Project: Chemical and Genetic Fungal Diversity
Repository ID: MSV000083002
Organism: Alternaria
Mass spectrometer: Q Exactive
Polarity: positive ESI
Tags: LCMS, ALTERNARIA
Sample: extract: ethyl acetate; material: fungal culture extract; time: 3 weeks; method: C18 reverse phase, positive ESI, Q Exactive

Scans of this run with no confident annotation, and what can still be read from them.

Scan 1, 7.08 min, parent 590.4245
strong (>30%): 71.085 [C5H11+] 89.059 133.086
medium (5-30%): 57.070 [C4H9+] 85.101 [C6H13+] 87.044 [C4H7O2+] 121.064 [C8H9O+] 147.080 [C10H11O+] 165.091 [C10H13O2+] 177.112 209.117 [C12H17O3+] 247.205 [C17H27O+] 291.231 [C19H31O2+] 335.257 447.258 [C22H39O9+ (C9H21N lost)] 573.398 [C31H57O9+ (NH3 lost)]
weak (<5%): 130.086 131.070 [C6H11O3+] 149.096 163.111 292.234 590.424 [C31H60NO9+ precursor]
Interpretation: Tentatively CCCCCCCCCc1ccc(OCCOCCOCCOCCOCCOCCOCCOCCO)cc1 or a related isomer (C31H56O9, [M+NH4]+).
Chance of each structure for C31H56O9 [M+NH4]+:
  CCCCCCCCCc1ccc(OCCOCCOCCOCCOCCOCCOCCOCCO)cc1 0.30
  CCCCCCC(C)(C)c1ccc(OCCOCCOCCOCCOCCOCCOCCOCCO)cc1 0.20
  not listed 0.50

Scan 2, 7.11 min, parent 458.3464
strong (>30%): 71.085 [C5H11+] 85.101 [C6H13+] 89.059 121.064 [C8H9O+] 133.086 165.091 [C10H13O2+] 315.179 [C16H27O6+ (C9H21N lost)]
medium (5-30%): 57.070 [C4H9+] 69.070 [C5H9+] 93.070 [C7H9+] 147.080 [C10H11O+] 177.112 209.117 [C12H17O3+] 227.126 247.205 [C17H27O+] 291.231 316.183 441.320 [C25H45O6+ (NH3 lost)]
weak (<5%): 83.085 [C6H11+] 87.044 [C4H7O2+] 130.086 442.324
Interpretation: Tentatively CCCCCCCCCc1ccc(OCCOCCOCCOCCOCCO)cc1 or a related isomer (C25H44O6, [M+NH4]+). Class: Benzene and substituted derivatives.
Chance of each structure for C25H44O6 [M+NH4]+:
  CCCCCCC(C)(C)c1ccc(OCCOCCOCCOCCOCCO)cc1 0.28
  CCCCCCCCCc1ccc(OCCOCCOCCOCCOCCO)cc1 0.14
  not listed 0.58

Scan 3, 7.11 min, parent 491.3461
strong (>30%): 243.174 [C17H23O+] 323.257 [C20H35O3+ (C8H12N2O2 lost)] 428.278 [C26H38NO4+ (C2H9NO lost)] 446.289 [C26H40NO5+ (C2H7N lost)] 450.260
medium (5-30%): 67.054 [C5H7+] 69.070 [C5H9+] 74.096 [C4H12N+] 81.070 [C6H9+] 95.085 [C7H11+] 98.096 [C6H12N+] 100.039 [C4H6NO2+] 109.101 [C8H13+] 161.132 [C12H17+] 186.113 [C9H16NO3+] 187.147 214.107 [C10H16NO4+] 215.178 [C16H23+] 324.262 429.281 449.262 449.770
Interpretation: Tentative composition C28H47N2O5+. Another ion of the same compound would help confirm this.

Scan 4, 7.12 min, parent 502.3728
strong (>30%): 71.085 [C5H11+] 89.059 121.064 [C8H9O+] 133.086 165.091 [C10H13O2+] 291.231 359.205 [C18H31O7+ (C9H21N lost)]
medium (5-30%): 57.070 [C4H9+] 74.096 85.101 [C6H13+] 87.044 [C4H7O2+] 130.086 147.080 [C10H11O+] 177.112 209.117 [C12H17O3+] 247.205 [C17H27O+] 360.209 485.346 [C27H49O7+ (NH3 lost)]
weak (<5%): 93.070 [C7H9+] 271.153 [C14H23O5+] 335.257 486.350
Interpretation: Tentatively CCCCCCCCCc1ccc(OCCOCCOCCOCCOCCOCCO)cc1 or a related isomer (C27H48O7, [M+NH4]+).
Chance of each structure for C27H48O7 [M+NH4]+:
  CCCCCCC(C)(C)c1ccc(OCCOCCOCCOCCOCCOCCO)cc1 0.21
  CCCCCCCCCc1ccc(OCCOCCOCCOCCOCCOCCO)cc1 0.14
  not listed 0.65

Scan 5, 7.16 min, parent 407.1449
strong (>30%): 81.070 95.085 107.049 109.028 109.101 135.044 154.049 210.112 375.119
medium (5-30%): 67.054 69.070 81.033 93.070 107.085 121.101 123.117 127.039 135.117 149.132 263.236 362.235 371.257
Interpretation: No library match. Formula candidates: C20H27N2O3S2+ (score 0.11, explains 90%). Losses from the precursor: CH4O to 375.119. Fragments with one fitting formula: 154.049 C7H8NO3+, 149.132 C11H17+, 135.117 C10H15+, 127.039 C6H7O3+, 123.117 C9H15+, 121.101 C9H13+, 109.101 C8H13+, 109.028 C6H5O2+, 107.085 C8H11+, 107.049 C7H7O+, 95.085 C7H11+, 93.070 C7H9+, 81.070 C6H9+, 81.033 C5H5O+, 69.070 C5H9+, 67.054 C5H7+.

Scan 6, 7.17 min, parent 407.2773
strong (>30%): 81.070 [C6H9+] 95.085 [C7H11+] 107.049 [C7H7O+] 109.028 [C6H5O2+] 135.044 [C8H7O2+] 154.049 210.112
medium (5-30%): 67.054 [C5H7+] 81.033 [C5H5O+] 83.085 [C6H11+] 93.070 [C7H9+] 107.085 [C8H11+] 109.101 [C8H13+] 121.101 [C9H13+] 123.116 [C9H15+] 127.039 [C6H7O3+] 135.116 [C10H15+] 149.132 [C11H17+] 263.236 [C18H31O+ (C4H9NaO4 lost)] 362.235 371.257 375.119
Interpretation: Tentative composition C22H40NaO5+. Another ion of the same compound would help confirm this.

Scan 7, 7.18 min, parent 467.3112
strong (>30%): 325.176 [C19H26NaO3+ (C9H18O lost)] 426.260 467.311 [C28H44NaO4+ precursor]
medium (5-30%): 326.180 427.263
weak (<5%): 124.073 299.197 324.192 343.186 366.203 422.158 450.259
Interpretation: Tentative composition C28H44NaO4+.

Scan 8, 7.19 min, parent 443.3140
strong (>30%): 69.070 [C5H9+] 71.085 [C5H11+] 95.085 [C7H11+] 138.018 167.143 [C11H19O+] 201.127 [C14H17O+] 214.107 228.086 277.179 [C17H25O3+ (C11H18O lost)] 425.304 [C28H41O3+ (H2O lost)] 426.262 443.316 [C28H43O4+ precursor]
medium (5-30%): 81.070 [C6H9+] 109.101 [C8H13+] 149.132 [C11H17+] 161.132 [C12H17+] 241.158 [C17H21O+] 243.174 [C17H23O+] 283.168 [C19H23O2+ (C9H20O2 lost)] 345.241 [C22H33O3+ (C6H10O lost)] 354.205 372.216
Interpretation: Ion formula C28H43O4+; adduct and structure open. A better scan would help confirm this.

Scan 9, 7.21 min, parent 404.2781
strong (>30%): 161.132 [C12H17+] 261.184 [C17H25O2+ (C7H13NO2 lost)] 302.210 [C19H28NO2+ (C5H10O2 lost)] 303.193
medium (5-30%): 57.070 [C4H9+] 73.065 [C4H9O+] 91.054 [C7H7+] 102.091 [C5H12NO+] 105.070 [C8H9+] 119.085 [C9H11+] 162.135 189.127 [C13H17O+] 225.163 [C17H21+ (C7H17NO4 lost)] 243.174 [C17H23O+ (C7H15NO3 lost)] 257.189 [C18H25O+ (C6H13NO3 lost)] 262.188 285.184 [C19H25O2+ (C5H13NO2 lost)] 304.198 320.221 [C19H30NO3+ (C5H8O lost)]
weak (<5%): 147.116 [C11H15+] 215.179 [C16H23+ (C8H15NO4 lost)] 239.179
Interpretation: Tentative composition C24H38NO4+. Another ion of the same compound would help confirm this.

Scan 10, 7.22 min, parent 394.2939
strong (>30%): 161.132 [C12H17+] 169.101 [C13H13+] 182.117 [C10H16NO2+] 189.127 [C13H17O+] 225.163 239.179 243.174 261.184 [C17H25O2+ (C6H15NO2 lost)] 306.114 331.226 [C21H31O3+ (C2H9NO lost)]
medium (5-30%): 69.070 [C5H9+] 109.101 [C8H13+] 119.085 [C9H11+] 155.085 [C12H11+] 170.117 [C9H16NO2+] 171.116 [C13H15+] 213.163 [C16H21+ (C7H19NO4 lost)] 215.179 [C16H23+ (C7H17NO4 lost)] 257.189 285.184 303.195 352.120
Interpretation: Ion formula C23H40NO4+; adduct and structure open. A better scan would help confirm this.

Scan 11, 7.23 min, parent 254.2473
strong (>30%): 57.070 [C4H9+ (C12H23NO lost)] 69.070 [C5H9+ (C11H23NO lost)] 83.085 [C6H11+ (C10H21NO lost)] 97.101 [C7H13+ (C9H19NO lost)] 219.210 [C16H27+ (H2O + NH3 lost)] 237.221 [C16H29O+ (NH3 lost)] 254.247 [C16H32NO+ precursor]
medium (5-30%): 55.054 [C4H7+ (C12H25NO lost)] 71.085 [C5H11+ (C11H21NO lost)] 81.070 [C6H9+ (C10H23NO lost)] 95.085 [C7H11+ (C9H21NO lost)] 97.065 [C6H9O+ (C10H23N lost)] 100.075 [C5H10NO+ (C11H22 lost)] 109.101 [C8H13+ (C8H19NO lost)] 111.080 [C7H11O+ (C9H21N lost)] 111.116 [C8H15+ (C8H17NO lost)] 114.091 [C6H12NO+ (C10H20 lost)] 121.101 [C9H13+ (C7H19NO lost)] 123.117 [C9H15+ (C7H17NO lost)] 135.116 [C10H15+ (C6H17NO lost)] 149.132 163.148
Interpretation: C16H32NO+; most likely C16H31NO as [M+H]+. No structure assigned.

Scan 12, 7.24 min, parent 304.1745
strong (>30%): 113.059 [C6H9O2+ (C8H17NO4 lost)] 161.132 [C12H17+ (C2H9NO6 lost)]
medium (5-30%): 91.054 [C7H7+] 105.070 [C8H9+ (C6H17NO6 lost)] 119.085 [C9H11+ (C5H15NO6 lost)] 162.135 261.184
weak (<5%): 69.033 [C4H5O+] 73.065 93.070 95.085 107.085 109.101 114.063 121.101 133.101 145.101 189.127 [C13H17O+ (CH9NO5 lost)] 244.177 262.187 285.184 286.187
Interpretation: Tentatively C=C(C)C(=O)OCCOCCOCCOC(=O)C(=C)C (C14H22O6, [M+NH4]+).
Chance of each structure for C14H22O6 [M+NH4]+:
  C=C(C)C(=O)OCCOCCOCCOC(=O)C(=C)C 0.68
  not listed 0.32

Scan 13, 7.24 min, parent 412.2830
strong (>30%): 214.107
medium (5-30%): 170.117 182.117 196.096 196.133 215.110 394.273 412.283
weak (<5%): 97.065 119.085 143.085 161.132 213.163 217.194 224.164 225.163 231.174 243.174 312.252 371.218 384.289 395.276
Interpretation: Ion formula C26H38NO3+; adduct and structure open. Much of the strong signal is not assigned to this ion.

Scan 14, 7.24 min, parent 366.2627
strong (>30%): 109.101 [C8H13+] 161.132 [C12H17+] 243.174 325.176
medium (5-30%): 95.085 [C7H11+] 105.070 [C8H9+] 107.085 [C8H11+] 119.085 [C9H11+] 145.101 [C11H13+] 147.116 [C11H15+] 169.100 [C13H13+ (C8H23NO4 lost)] 171.116 [C13H15+ (C8H21NO4 lost)] 189.127 [C13H17O+ (C8H19NO3 lost)] 215.179 [C16H23+ (C5H13NO4 lost)] 225.163 239.179 [C18H23+ (C3H13NO4 lost)] 257.189 [C18H25O+ (C3H11NO3 lost)] 261.184 [C17H25O2+ (C4H11NO2 lost)] 293.189 326.179 331.225 [C21H31O3+ (H2O + NH3 lost)] 349.252
Interpretation: Tentative composition C21H36NO4+. Another ion of the same compound would help confirm this.

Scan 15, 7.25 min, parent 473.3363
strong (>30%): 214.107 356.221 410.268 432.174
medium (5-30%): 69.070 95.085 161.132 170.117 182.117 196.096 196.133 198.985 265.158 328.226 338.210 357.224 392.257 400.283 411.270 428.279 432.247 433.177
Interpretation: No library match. No confident formula. Losses from the precursor: C2H7N to 428.279. Fragments with one fitting formula: 170.117 C9H16NO2+, 161.132 C12H17+, 95.085 C7H11+, 69.070 C5H9+.

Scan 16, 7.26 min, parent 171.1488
strong (>30%): 72.044 [C3H6NO+ (C6H13N lost)] 89.071 [C3H9N2O+ (C6H10 lost)] 171.149 [C9H19N2O+ precursor]
medium (5-30%): 67.054 [C5H7+ (C4H12N2O lost)] 83.085 [C6H11+ (C3H8N2O lost)] 84.044 [C4H6NO+ (C5H13N lost)] 100.112 [C6H14N+ (C3H5NO lost)] 109.101 [C8H13+ (CH6N2O lost)] 111.044 130.050
weak (<5%): 55.054 [C4H7+ (C5H12N2O lost)] 57.070 [C4H9+ (C5H10N2O lost)] 69.070 [C5H9+ (C4H10N2O lost)] 81.070 [C6H9+ (C3H10N2O lost)] 93.069 [C7H9+ (C2H10N2O lost)] 102.018 107.085 [C8H11+ (CH8N2O lost)] 111.080 [C7H11O+ (C2H8N2 lost)] 125.059 143.085 148.976 153.091
Interpretation: C9H19N2O+; most likely C9H18N2O as [M+H]+. No structure assigned. A better scan would help confirm this.
Chance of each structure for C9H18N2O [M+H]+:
  3-Cyclohexyl-1,1-dimethylurea, CN(C)C(=O)NC1CCCCC1 0.13
  not listed 0.87

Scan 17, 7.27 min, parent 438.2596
strong (>30%): 194.078 [C8H13NNaO3+] 438.260 [C25H37NNaO4+ precursor]
weak (<5%): 57.070 69.070 [C5H9+] 71.085 [C5H11+] 81.070 83.085 85.101 87.044 [C4H7O2+] 89.059 93.069 95.085 109.101 119.085 123.117 133.086 195.081 222.073 235.105 239.148 396.215 421.352
Interpretation: C25H37NNaO4+; most likely C25H37NO4 as [M+Na]+. No structure assigned. Another ion of the same compound would help confirm this.

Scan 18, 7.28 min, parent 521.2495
strong (>30%): 299.197 [C18H28NaO2+] 343.187 [C19H28NaO4+ (C10H10O3 lost)] 521.249 [C29H38NaO7+ precursor]
medium (5-30%): 300.201 325.176 [C19H26NaO3+ (C10H12O4 lost)] 344.190 412.178
weak (<5%): 67.054 151.075 219.062 293.211 326.180 340.224 394.168 413.182 419.219 435.194 477.262 493.253
Interpretation: C29H38NaO7+; most likely C29H38O7 as [M+Na]+. No structure assigned.

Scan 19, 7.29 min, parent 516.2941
strong (>30%): 119.049 [C8H7O+] 123.080 [C8H11O+] 243.174 [C17H23O+]
medium (5-30%): 79.054 [C6H7+] 91.054 [C7H7+] 93.070 [C7H9+] 95.049 [C6H7O+] 95.085 [C7H11+] 105.070 [C8H9+] 133.064 [C9H9O+] 137.059 [C8H9O2+] 151.075 [C9H11O2+] 161.059 [C10H9O2+] 161.132 [C12H17+] 179.070 [C10H11O3+] 187.111 [C13H15O+] 187.148 [C14H19+] 215.179 [C16H23+] 225.163 [C17H21+] 244.177 261.184 [C17H25O2+] 303.195 [C19H27O3+]
Interpretation: Tentative composition C29H42NO7+.

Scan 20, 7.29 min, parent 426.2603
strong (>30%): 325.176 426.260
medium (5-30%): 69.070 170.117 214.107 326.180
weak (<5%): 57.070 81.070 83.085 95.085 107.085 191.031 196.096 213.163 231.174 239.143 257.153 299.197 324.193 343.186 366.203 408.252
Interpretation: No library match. Formula candidates: C19H41NO7P+ (score 0.82, explains 79%); C24H37NNaO4+ (score 0.09, explains 87%). If right, neutral C19H40NO7P, [M+H]+. Under C19H41NO7P+: main product ions: 366.203 C16H33NO6P+, 325.176 C14H30O6P+, 214.107 C10H16NO4+, 170.117 C9H16NO2+, 69.070 C5H9+.

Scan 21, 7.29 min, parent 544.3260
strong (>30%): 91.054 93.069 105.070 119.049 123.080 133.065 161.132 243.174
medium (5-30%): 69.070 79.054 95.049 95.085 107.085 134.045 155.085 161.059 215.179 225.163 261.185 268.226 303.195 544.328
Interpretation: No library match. Formula candidates: C31H46NO7+ (score 0.77, explains 97%). Under C31H46NO7+: main product ions: 303.195 C19H27O3+, 268.226 C16H30NO2+, 261.185 C17H25O2+, 243.174 C17H23O+, 225.163 C17H21+, 215.179 C16H23+, 161.132 C12H17+, 161.059 C10H9O2+, 155.085 C12H11+, 134.045 C4H8NO4+, 133.065 C9H9O+, 123.080 C8H11O+, 119.049 C8H7O+, 107.085 C8H11+, 105.070 C8H9+, 95.085 C7H11+, 95.049 C6H7O+, 93.069 C7H9+, 91.054 C7H7+, 79.054 C6H7+, 69.070 C5H9+.

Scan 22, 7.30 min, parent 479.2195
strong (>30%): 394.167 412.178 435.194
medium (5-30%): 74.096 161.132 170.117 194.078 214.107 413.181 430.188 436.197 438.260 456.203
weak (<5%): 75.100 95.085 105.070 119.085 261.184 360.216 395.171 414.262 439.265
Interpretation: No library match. Formula candidates: C24H35N2O6S+ (score 0.47, explains 68%). Fragments with one fitting formula: 170.117 C9H16NO2+, 161.132 C12H17+, 74.096 C4H12N+.
